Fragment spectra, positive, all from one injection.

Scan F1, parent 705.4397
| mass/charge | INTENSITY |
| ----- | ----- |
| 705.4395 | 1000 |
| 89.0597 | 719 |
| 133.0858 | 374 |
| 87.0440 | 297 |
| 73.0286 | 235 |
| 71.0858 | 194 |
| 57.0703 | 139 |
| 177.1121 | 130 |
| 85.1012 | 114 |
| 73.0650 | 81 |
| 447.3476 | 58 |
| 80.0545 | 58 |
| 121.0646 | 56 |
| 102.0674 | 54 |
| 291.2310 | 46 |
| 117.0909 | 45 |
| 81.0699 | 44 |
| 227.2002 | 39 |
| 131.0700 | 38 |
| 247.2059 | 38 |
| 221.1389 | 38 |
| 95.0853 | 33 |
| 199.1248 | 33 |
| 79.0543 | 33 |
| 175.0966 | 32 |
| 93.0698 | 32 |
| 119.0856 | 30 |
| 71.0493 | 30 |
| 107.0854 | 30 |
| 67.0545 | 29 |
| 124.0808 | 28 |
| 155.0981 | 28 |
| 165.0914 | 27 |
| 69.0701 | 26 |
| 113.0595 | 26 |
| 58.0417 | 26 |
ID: Tentative composition C34H66NaO13+. This scan alone may not settle the call. Observed at 424 s.
Peak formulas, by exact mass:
- m/z 57.0703 C4H9+
- m/z 67.0545 C5H7+
- m/z 71.0493 C4H7O+
- m/z 71.0858 C5H11+
- m/z 73.0286 C3H5O2+
- m/z 73.0650 C4H9O+
- m/z 79.0543 C6H7+
- m/z 81.0699 C6H9+
- m/z 85.1012 C6H13+
- m/z 87.0440 C4H7O2+
- m/z 89.0597 C4H9O2+
- m/z 93.0698 C7H9+
- m/z 95.0853 C7H11+
- m/z 107.0854 C8H11+
- m/z 117.0909 C6H13O2+
- m/z 119.0856 C9H11+
- m/z 121.0646 C8H9O+
- m/z 131.0700 C6H11O3+
- m/z 175.0966 C8H15O4+
- m/z 177.1121 C8H17O4+
- m/z 221.1389 C10H21O5+
- m/z 227.2002 C14H27O2+
- m/z 247.2059 C17H27O+
- m/z 291.2310 C19H31O2+
- m/z 705.4395 C34H66NaO13+ precursor
Possible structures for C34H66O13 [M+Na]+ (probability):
- CCCCCCCCCCCCCC(=O)OCCOCCOCCOCCOCCOCCOCCOCCOCCOCC(=O)O (in silico) 7%
- CCCCCCCCCCCC(=O)OCCOCCOCCOCCOCCOCCOCCOCCOCCOCCOC(C)=O 3%
- other 90%

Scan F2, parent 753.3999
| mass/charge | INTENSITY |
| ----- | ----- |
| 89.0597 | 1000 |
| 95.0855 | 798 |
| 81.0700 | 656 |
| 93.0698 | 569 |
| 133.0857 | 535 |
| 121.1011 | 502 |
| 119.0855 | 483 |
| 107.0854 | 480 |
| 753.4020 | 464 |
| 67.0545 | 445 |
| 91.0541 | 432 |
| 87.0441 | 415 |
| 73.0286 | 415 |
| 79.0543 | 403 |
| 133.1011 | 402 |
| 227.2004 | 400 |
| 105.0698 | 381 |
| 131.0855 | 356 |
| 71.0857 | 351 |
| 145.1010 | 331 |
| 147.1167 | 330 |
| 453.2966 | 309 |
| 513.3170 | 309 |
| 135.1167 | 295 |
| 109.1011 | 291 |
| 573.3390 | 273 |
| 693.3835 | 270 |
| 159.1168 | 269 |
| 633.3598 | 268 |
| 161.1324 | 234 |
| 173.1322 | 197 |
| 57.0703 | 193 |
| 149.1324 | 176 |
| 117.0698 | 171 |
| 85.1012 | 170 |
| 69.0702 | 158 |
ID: Neutral losses: C6H12O6 to 573.3390. By mass alone: 173.1322 C13H17+, 161.1324 C12H17+, 159.1168 C12H15+, 149.1324 C11H17+, 147.1167 C11H15+, 145.1010 C11H13+, 135.1167 C10H15+, 131.0855 C10H11+, 121.1011 C9H13+, 119.0855 C9H11+, 117.0698 C9H9+, 109.1011 C8H13+, 107.0854 C8H11+, 105.0698 C8H9+, 95.0855 C7H11+, 93.0698 C7H9+, 91.0541 C7H7+, 89.0597 C4H9O2+, 87.0441 C4H7O2+, 85.1012 C6H13+, 81.0700 C6H9+, 79.0543 C6H7+, 73.0286 C3H5O2+, 71.0857 C5H11+, 69.0702 C5H9+, 67.0545 C5H7+, 57.0703 C4H9+. Often a marker: 91.0541 (benzyl or tropylium), 89.0597 (polyethylene glycol unit); isomers are possible. Observed at 424 s.

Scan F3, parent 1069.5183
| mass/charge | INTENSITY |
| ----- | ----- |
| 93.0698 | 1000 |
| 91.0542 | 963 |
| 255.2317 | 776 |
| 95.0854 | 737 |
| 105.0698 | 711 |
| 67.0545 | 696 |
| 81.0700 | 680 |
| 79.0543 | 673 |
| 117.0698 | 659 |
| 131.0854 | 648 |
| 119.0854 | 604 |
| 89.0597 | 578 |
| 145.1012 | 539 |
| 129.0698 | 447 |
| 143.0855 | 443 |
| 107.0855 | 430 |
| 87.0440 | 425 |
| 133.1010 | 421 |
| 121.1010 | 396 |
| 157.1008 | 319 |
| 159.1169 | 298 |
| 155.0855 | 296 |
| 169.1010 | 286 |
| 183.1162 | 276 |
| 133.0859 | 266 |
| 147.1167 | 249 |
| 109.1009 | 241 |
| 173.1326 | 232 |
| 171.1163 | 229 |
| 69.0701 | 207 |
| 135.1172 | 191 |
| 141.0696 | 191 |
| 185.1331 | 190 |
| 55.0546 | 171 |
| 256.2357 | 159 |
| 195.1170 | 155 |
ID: Likely formula C51H82O22 ([M+Na]+, ion C51H82NaO22+). Another ion of the same compound would help confirm this. Observed at 424 s.
Peak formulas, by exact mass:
- m/z 55.0546 C4H7+
- m/z 67.0545 C5H7+
- m/z 69.0701 C5H9+
- m/z 79.0543 C6H7+
- m/z 81.0700 C6H9+
- m/z 87.0440 C4H7O2+
- m/z 89.0597 C4H9O2+
- m/z 91.0542 C7H7+
- m/z 93.0698 C7H9+
- m/z 95.0854 C7H11+
- m/z 105.0698 C8H9+
- m/z 107.0855 C8H11+
- m/z 109.1009 C8H13+
- m/z 117.0698 C9H9+
- m/z 119.0854 C9H11+
- m/z 121.1010 C9H13+
- m/z 129.0698 C10H9+
- m/z 131.0854 C10H11+
- m/z 135.1172 C10H15+
- m/z 141.0696 C11H9+
- m/z 143.0855 C11H11+
- m/z 145.1012 C11H13+
- m/z 147.1167 C11H15+
- m/z 155.0855 C12H11+
- m/z 157.1008 C12H13+
- m/z 159.1169 C12H15+
- m/z 169.1010 C13H13+
- m/z 171.1163 C13H15+
- m/z 173.1326 C13H17+
- m/z 183.1162 C14H15+
- m/z 185.1331 C14H17+
- m/z 195.1170 C15H15+
- m/z 255.2317 C16H31O2+

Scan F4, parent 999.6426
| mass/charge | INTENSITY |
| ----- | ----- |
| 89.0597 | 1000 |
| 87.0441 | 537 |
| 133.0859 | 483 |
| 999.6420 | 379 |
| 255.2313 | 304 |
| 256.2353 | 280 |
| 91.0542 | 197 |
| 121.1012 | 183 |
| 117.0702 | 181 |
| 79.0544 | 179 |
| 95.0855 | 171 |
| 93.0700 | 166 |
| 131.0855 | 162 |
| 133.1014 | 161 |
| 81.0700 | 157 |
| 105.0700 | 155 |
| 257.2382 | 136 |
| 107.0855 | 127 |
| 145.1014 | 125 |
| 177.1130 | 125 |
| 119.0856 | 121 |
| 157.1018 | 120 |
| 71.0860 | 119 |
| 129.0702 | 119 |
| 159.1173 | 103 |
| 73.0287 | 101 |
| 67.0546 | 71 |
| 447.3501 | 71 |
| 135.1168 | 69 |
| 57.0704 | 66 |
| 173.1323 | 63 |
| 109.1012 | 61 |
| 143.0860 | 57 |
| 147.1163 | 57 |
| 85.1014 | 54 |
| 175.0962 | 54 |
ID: [M+Na]+ of C48H96O19; a weak lead is CCCCCCCCCCCCCC(=O)OCCOCCOCCOCCOCCOCCOCCOCCOCCOCCOCCOCCOCCOCCOCCOCCOCCO or something close to it. Another ion of the same compound would help confirm this. Observed at 426 s.
Peak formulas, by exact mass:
- m/z 57.0704 C4H9+
- m/z 67.0546 C5H7+
- m/z 71.0860 C5H11+
- m/z 73.0287 C3H5O2+
- m/z 79.0544 C6H7+
- m/z 81.0700 C6H9+
- m/z 85.1014 C6H13+
- m/z 87.0441 C4H7O2+
- m/z 89.0597 C4H9O2+
- m/z 91.0542 C7H7+
- m/z 93.0700 C7H9+
- m/z 95.0855 C7H11+
- m/z 105.0700 C8H9+
- m/z 107.0855 C8H11+
- m/z 109.1012 C8H13+
- m/z 117.0702 C9H9+
- m/z 119.0856 C9H11+
- m/z 121.1012 C9H13+
- m/z 129.0702 C10H9+
- m/z 131.0855 C10H11+
- m/z 135.1168 C10H15+
- m/z 143.0860 C11H11+
- m/z 145.1014 C11H13+
- m/z 147.1163 C11H15+
- m/z 157.1018 C12H13+
- m/z 159.1173 C12H15+
- m/z 173.1323 C13H17+
- m/z 175.0962 C8H15O4+
- m/z 177.1130 C8H17O4+
- m/z 255.2313 C16H31O2+
- m/z 999.6420 C48H96NaO19+ precursor

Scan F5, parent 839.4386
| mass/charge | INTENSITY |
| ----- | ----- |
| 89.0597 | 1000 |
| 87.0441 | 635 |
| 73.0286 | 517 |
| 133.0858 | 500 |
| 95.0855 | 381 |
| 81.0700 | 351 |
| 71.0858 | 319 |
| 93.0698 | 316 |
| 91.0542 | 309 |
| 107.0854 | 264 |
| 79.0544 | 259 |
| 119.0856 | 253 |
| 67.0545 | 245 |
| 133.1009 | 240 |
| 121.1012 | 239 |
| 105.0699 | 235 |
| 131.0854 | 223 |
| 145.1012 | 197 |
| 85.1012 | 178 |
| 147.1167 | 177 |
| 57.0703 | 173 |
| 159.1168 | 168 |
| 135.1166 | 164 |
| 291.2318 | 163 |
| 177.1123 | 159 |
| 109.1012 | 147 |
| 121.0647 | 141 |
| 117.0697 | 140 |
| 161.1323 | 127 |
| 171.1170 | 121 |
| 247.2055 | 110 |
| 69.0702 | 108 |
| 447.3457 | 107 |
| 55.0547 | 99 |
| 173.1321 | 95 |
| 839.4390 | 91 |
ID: By mass alone: 173.1321 C13H17+, 171.1170 C13H15+, 161.1323 C12H17+, 159.1168 C12H15+, 147.1167 C11H15+, 145.1012 C11H13+, 135.1166 C10H15+, 131.0854 C10H11+, 121.1012 C9H13+, 121.0647 C8H9O+, 119.0856 C9H11+, 117.0697 C9H9+, 109.1012 C8H13+, 107.0854 C8H11+, 105.0699 C8H9+, 95.0855 C7H11+, 93.0698 C7H9+, 91.0542 C7H7+, 89.0597 C4H9O2+, 87.0441 C4H7O2+, 85.1012 C6H13+, 81.0700 C6H9+, 79.0544 C6H7+, 73.0286 C3H5O2+, 71.0858 C5H11+, 69.0702 C5H9+, 67.0545 C5H7+, 57.0703 C4H9+, 55.0547 C4H7+. Often a marker: 91.0542 (benzyl or tropylium), 89.0597 (polyethylene glycol unit); isomers are possible. Observed at 427 s.

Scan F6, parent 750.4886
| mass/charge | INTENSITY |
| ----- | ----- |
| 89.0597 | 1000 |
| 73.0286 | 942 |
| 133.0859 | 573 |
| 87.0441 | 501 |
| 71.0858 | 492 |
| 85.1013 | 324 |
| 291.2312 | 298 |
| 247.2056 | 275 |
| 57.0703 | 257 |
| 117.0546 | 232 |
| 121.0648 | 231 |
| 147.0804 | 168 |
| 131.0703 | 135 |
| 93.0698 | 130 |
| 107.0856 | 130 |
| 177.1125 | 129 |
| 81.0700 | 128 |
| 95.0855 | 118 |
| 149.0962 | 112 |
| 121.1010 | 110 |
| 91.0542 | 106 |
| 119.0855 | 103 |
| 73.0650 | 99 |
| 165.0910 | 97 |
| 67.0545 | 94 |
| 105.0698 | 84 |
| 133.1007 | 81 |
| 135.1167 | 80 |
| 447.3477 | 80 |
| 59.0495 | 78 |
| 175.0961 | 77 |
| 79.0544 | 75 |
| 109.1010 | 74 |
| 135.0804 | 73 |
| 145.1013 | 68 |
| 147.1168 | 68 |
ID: By mass alone: 149.0962 C10H13O+, 147.1168 C11H15+, 145.1013 C11H13+, 135.1167 C10H15+, 135.0804 C9H11O+, 131.0703 C6H11O3+, 121.1010 C9H13+, 121.0648 C8H9O+, 119.0855 C9H11+, 117.0546 C5H9O3+, 109.1010 C8H13+, 107.0856 C8H11+, 105.0698 C8H9+, 95.0855 C7H11+, 93.0698 C7H9+, 91.0542 C7H7+, 89.0597 C4H9O2+, 87.0441 C4H7O2+, 85.1013 C6H13+, 81.0700 C6H9+, 79.0544 C6H7+, 73.0650 C4H9O+, 73.0286 C3H5O2+, 71.0858 C5H11+, 67.0545 C5H7+, 59.0495 C3H7O+, 57.0703 C4H9+. Often a marker: 89.0597 (polyethylene glycol unit); isomers are possible. Observed at 427 s.

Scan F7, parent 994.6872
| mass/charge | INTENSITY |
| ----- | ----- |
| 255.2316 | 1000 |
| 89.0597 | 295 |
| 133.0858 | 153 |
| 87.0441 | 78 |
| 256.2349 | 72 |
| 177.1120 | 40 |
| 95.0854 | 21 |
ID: [M+NH4]+ of C48H96O19; a weak lead is CCCCCCCCCCCCCC(=O)OCCOCCOCCOCCOCCOCCOCCOCCOCCOCCOCCOCCOCCOCCOCCOCCOCCO or something close to it. Observed at 427 s.
Peak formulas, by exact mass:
- m/z 87.0441 C4H7O2+
- m/z 89.0597 C4H9O2+
- m/z 177.1120 C8H17O4+
- m/z 255.2316 C16H31O2+
Possible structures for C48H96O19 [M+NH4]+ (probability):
- CCCCCCCCCCCCCC(=O)OCCOCCOCCOCCOCCOCCOCCOCCOCCOCCOCCOCCOCCOCCOCCOCCOCCO 69%
- other 31%

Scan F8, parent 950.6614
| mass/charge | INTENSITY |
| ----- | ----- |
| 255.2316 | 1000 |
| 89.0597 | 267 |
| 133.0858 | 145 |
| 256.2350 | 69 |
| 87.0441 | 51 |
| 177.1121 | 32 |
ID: Likely CCCCCCCCCCCCCC(=O)OCCOCCOCCOCCOCCOCCOCCOCCOCCOCCOCCOCCOCCOCCOCCOCCO or a close isomer (C46H92O18, [M+NH4]+). Observed at 428 s.
Peak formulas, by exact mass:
- m/z 87.0441 C4H7O2+
- m/z 89.0597 C4H9O2+
- m/z 255.2316 C16H31O2+
Possible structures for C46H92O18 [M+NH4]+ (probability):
- CCCCCCCCCCCCCC(=O)OCCOCCOCCOCCOCCOCCOCCOCCOCCOCCOCCOCCOCCOCCOCCOCCO 75%
- other 25%

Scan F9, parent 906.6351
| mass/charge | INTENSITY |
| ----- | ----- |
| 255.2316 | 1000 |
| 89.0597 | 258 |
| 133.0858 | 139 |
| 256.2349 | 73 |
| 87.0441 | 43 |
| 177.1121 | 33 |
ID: Likely CCCCCCCCCCCCCC(=O)OCCOCCOCCOCCOCCOCCOCCOCCOCCOCCOCCOCCOCCOCCOCCO or a close isomer (C44H88O17, [M+NH4]+). Observed at 428 s.
Peak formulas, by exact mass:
- m/z 87.0441 C4H7O2+
- m/z 89.0597 C4H9O2+
- m/z 255.2316 C16H31O2+
Possible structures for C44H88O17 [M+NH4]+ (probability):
- CCCCCCCCCCCCCC(=O)OCCOCCOCCOCCOCCOCCOCCOCCOCCOCCOCCOCCOCCOCCOCCO 77%
- other 23%

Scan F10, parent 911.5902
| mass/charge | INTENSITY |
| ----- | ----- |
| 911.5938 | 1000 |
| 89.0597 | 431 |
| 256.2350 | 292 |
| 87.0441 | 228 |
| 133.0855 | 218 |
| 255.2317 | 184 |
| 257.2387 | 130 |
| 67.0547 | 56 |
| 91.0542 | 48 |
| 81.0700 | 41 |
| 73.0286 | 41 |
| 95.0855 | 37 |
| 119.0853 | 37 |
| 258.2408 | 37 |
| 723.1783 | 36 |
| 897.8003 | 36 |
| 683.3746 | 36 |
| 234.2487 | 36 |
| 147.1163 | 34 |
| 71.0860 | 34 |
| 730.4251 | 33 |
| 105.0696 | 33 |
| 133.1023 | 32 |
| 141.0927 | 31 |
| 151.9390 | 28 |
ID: Likely CCCCCCCCCCCCCC(=O)OCCOCCOCCOCCOCCOCCOCCOCCOCCOCCOCCOCCOCCOCCOCCO or a close isomer (C44H88O17, [M+Na]+). Likely class: Fatty Acyls. Another ion of the same compound would help confirm this. Observed at 428 s.
Peak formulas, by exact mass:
- m/z 67.0547 C5H7+
- m/z 71.0860 C5H11+
- m/z 73.0286 C3H5O2+
- m/z 81.0700 C6H9+
- m/z 87.0441 C4H7O2+
- m/z 89.0597 C4H9O2+
- m/z 91.0542 C7H7+
- m/z 95.0855 C7H11+
- m/z 105.0696 C8H9+
- m/z 119.0853 C9H11+
- m/z 147.1163 C11H15+
- m/z 255.2317 C16H31O2+
- m/z 911.5938 C44H88NaO17+ precursor

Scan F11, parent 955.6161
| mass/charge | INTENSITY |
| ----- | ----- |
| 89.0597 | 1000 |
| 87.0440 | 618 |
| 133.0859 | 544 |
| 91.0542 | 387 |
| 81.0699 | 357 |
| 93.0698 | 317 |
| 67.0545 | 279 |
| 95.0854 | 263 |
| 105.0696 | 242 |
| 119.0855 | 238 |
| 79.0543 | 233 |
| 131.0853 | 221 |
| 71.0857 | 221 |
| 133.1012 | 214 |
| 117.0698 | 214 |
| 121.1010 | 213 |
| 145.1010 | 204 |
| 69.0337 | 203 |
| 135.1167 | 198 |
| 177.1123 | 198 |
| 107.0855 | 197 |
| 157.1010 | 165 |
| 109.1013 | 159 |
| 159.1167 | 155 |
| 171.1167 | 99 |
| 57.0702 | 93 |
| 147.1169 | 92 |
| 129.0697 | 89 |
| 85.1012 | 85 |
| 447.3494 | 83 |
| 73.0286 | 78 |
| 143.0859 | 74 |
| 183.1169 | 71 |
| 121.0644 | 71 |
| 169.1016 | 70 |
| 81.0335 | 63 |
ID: [M+Na]+ of C46H92O18; a weak lead is CCCCCCCCCCCCCC(=O)OCCOCCOCCOCCOCCOCCOCCOCCOCCOCCOCCOCCOCCOCCOCCOCCO or something close to it. Likely class: Fatty Acyls. Another ion of the same compound would help confirm this. Observed at 429 s.
Peak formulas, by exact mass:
- m/z 57.0702 C4H9+
- m/z 67.0545 C5H7+
- m/z 69.0337 C4H5O+
- m/z 71.0857 C5H11+
- m/z 73.0286 C3H5O2+
- m/z 79.0543 C6H7+
- m/z 81.0335 C5H5O+
- m/z 81.0699 C6H9+
- m/z 85.1012 C6H13+
- m/z 87.0440 C4H7O2+
- m/z 89.0597 C4H9O2+
- m/z 91.0542 C7H7+
- m/z 93.0698 C7H9+
- m/z 95.0854 C7H11+
- m/z 105.0696 C8H9+
- m/z 107.0855 C8H11+
- m/z 109.1013 C8H13+
- m/z 117.0698 C9H9+
- m/z 119.0855 C9H11+
- m/z 121.0644 C8H9O+
- m/z 121.1010 C9H13+
- m/z 129.0697 C10H9+
- m/z 131.0853 C10H11+
- m/z 135.1167 C10H15+
- m/z 143.0859 C11H11+
- m/z 145.1010 C11H13+
- m/z 147.1169 C11H15+
- m/z 157.1010 C12H13+
- m/z 159.1167 C12H15+
- m/z 169.1016 C13H13+
- m/z 171.1167 C13H15+
- m/z 177.1123 C8H17O4+
- m/z 183.1169 C14H15+

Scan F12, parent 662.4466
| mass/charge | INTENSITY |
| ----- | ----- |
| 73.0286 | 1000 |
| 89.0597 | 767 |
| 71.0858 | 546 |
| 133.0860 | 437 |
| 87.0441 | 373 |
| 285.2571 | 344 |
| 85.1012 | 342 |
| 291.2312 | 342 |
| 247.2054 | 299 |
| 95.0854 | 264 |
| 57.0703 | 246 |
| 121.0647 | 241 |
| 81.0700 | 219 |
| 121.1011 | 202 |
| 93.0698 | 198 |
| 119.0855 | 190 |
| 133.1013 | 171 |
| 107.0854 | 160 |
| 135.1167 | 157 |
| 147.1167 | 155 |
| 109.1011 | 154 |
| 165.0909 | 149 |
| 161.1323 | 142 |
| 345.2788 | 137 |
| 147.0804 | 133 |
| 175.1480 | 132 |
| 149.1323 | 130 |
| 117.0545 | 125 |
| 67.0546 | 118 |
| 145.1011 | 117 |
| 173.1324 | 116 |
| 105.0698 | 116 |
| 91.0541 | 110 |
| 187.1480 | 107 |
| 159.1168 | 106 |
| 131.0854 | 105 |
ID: [M+NH4]+ of C34H60O11; a weak lead is CCCCCCCCCc1ccc(OCCOCCOCCOCCOCCOCCOCCOCCOCCC(=O)O)cc1 or something close to it. Observed at 429 s.
Peak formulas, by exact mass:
- m/z 57.0703 C4H9+
- m/z 67.0546 C5H7+
- m/z 71.0858 C5H11+
- m/z 73.0286 C3H5O2+
- m/z 81.0700 C6H9+
- m/z 85.1012 C6H13+
- m/z 87.0441 C4H7O2+
- m/z 89.0597 C4H9O2+
- m/z 91.0541 C7H7+
- m/z 93.0698 C7H9+
- m/z 95.0854 C7H11+
- m/z 105.0698 C8H9+
- m/z 107.0854 C8H11+
- m/z 109.1011 C8H13+
- m/z 117.0545 C5H9O3+
- m/z 119.0855 C9H11+
- m/z 121.0647 C8H9O+
- m/z 121.1011 C9H13+
- m/z 131.0854 C10H11+
- m/z 135.1167 C10H15+
- m/z 145.1011 C11H13+
- m/z 147.0804 C10H11O+
- m/z 147.1167 C11H15+
- m/z 149.1323 C11H17+
- m/z 159.1168 C12H15+
- m/z 161.1323 C12H17+
- m/z 165.0909 C10H13O2+
- m/z 173.1324 C13H17+
- m/z 175.1480 C13H19+
- m/z 187.1480 C14H19+
- m/z 247.2054 C17H27O+
- m/z 285.2571 C21H33+
- m/z 291.2312 C19H31O2+
- m/z 345.2788 C23H37O2+
Possible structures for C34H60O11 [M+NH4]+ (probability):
- CCCCCCCCCc1ccc(OCCOCCOCCOCCOCCOCCOCCOCCOCCC(=O)O)cc1 35%
- CCCCCCCCCc1ccc(OCCOCCOCCOCCOCCOCCOCCOCCOCC(=O)OC)cc1 7%
- other 58%

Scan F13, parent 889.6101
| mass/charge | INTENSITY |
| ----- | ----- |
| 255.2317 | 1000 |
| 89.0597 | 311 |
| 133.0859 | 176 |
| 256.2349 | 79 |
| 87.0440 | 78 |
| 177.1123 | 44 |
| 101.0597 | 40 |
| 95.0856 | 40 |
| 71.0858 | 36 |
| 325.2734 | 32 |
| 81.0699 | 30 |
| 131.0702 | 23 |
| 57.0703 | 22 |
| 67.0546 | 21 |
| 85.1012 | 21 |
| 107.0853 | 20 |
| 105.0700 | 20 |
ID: [M+H]+ of C44H88O17; a weak lead is CCCCCCCCCCCCCC(=O)OCCOCCOCCOCCOCCOCCOCCOCCOCCOCCOCCOCCOCCOCCOCCO or something close to it. This scan alone may not settle the call. Observed at 429 s.
Peak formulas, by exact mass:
- m/z 87.0440 C4H7O2+
- m/z 89.0597 C4H9O2+
- m/z 95.0856 C7H11+
- m/z 101.0597 C5H9O2+
- m/z 177.1123 C8H17O4+
- m/z 255.2317 C16H31O2+
Possible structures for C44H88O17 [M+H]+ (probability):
- CCCCCCCCCCCCCC(=O)OCCOCCOCCOCCOCCOCCOCCOCCOCCOCCOCCOCCOCCOCCOCCO 58%
- other 42%

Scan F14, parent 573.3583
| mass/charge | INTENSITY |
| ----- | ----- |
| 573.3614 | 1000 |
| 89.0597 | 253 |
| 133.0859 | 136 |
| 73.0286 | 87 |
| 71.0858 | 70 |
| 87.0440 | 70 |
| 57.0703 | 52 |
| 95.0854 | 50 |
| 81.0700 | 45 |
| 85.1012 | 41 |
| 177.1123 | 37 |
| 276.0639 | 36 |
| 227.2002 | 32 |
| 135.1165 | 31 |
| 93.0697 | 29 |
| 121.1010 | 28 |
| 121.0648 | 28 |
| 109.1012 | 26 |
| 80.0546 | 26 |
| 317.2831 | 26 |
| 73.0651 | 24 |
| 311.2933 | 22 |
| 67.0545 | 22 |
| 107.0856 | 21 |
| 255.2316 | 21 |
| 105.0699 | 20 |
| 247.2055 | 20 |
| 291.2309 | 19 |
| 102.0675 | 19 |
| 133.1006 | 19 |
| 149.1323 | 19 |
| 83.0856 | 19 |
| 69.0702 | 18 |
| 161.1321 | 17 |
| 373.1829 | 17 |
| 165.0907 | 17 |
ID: Likely formula C28H54O10 ([M+Na]+, ion C28H54NaO10+). Observed at 429 s.
Peak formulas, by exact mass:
- m/z 57.0703 C4H9+
- m/z 67.0545 C5H7+
- m/z 69.0702 C5H9+
- m/z 71.0858 C5H11+
- m/z 73.0286 C3H5O2+
- m/z 73.0651 C4H9O+
- m/z 81.0700 C6H9+
- m/z 83.0856 C6H11+
- m/z 85.1012 C6H13+
- m/z 87.0440 C4H7O2+
- m/z 89.0597 C4H9O2+
- m/z 93.0697 C7H9+
- m/z 95.0854 C7H11+
- m/z 105.0699 C8H9+
- m/z 107.0856 C8H11+
- m/z 109.1012 C8H13+
- m/z 121.0648 C8H9O+
- m/z 121.1010 C9H13+
- m/z 135.1165 C10H15+
- m/z 149.1323 C11H17+
- m/z 161.1321 C12H17+
- m/z 165.0907 C10H13O2+
- m/z 177.1123 C8H17O4+
- m/z 227.2002 C14H27O2+
- m/z 247.2055 C17H27O+
- m/z 255.2316 C16H31O2+
- m/z 311.2933 C20H39O2+
- m/z 373.1829 C16H30NaO8+
- m/z 573.3614 C28H54NaO10+ precursor

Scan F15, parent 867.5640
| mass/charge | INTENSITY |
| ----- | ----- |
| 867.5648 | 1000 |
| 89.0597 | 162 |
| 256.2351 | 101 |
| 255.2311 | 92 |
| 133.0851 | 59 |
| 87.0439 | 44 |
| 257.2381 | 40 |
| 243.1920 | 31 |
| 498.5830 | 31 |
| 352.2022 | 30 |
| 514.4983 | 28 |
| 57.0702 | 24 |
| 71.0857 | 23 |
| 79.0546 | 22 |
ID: [M+Na]+ of C42H84O16; a weak lead is CCCCCCCCCCCCCC(=O)OCCOCCOCCOCCOCCOCCOCCOCCOCCOCCOCCOCCOCCOCCO or something close to it. Another ion of the same compound would help confirm this. Observed at 429 s.
Peak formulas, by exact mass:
- m/z 57.0702 C4H9+
- m/z 71.0857 C5H11+
- m/z 79.0546 C6H7+
- m/z 87.0439 C4H7O2+
- m/z 89.0597 C4H9O2+
- m/z 255.2311 C16H31O2+
- m/z 867.5648 C42H84NaO16+ precursor

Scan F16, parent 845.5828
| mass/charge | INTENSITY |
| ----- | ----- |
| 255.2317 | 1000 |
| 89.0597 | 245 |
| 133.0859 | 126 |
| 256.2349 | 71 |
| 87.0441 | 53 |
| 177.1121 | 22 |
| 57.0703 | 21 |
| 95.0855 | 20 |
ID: [M+H]+ of C42H84O16; a weak lead is CCCCCCCCCCCCCC(=O)OCCOCCOCCOCCOCCOCCOCCOCCOCCOCCOCCOCCOCCOCCO or something close to it. Observed at 430 s.
Peak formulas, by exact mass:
- m/z 87.0441 C4H7O2+
- m/z 89.0597 C4H9O2+
- m/z 255.2317 C16H31O2+
Possible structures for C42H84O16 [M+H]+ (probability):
- CCCCCCCCCCCCCC(=O)OCCOCCOCCOCCOCCOCCOCCOCCOCCOCCOCCOCCOCCOCCO 60%
- other 40%

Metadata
Organism: Homo sapiens
MS platform: Q Exactive
Study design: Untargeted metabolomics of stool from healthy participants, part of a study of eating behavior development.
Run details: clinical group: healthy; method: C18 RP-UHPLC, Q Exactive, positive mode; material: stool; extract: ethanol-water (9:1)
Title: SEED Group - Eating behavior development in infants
